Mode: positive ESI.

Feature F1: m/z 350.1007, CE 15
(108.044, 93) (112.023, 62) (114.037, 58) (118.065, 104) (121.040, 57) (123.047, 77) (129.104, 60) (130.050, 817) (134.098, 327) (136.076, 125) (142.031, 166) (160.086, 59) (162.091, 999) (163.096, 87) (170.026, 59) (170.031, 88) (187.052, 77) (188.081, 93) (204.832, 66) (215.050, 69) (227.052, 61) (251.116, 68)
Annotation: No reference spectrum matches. No confident formula. Fragments with one fitting formula: 136.076 C8H10NO+, 130.050 C5H8NO3+, 118.065 C8H8N+. Elutes at 5.2 min.

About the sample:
Acquired on: Waters SYNAPT G2-S
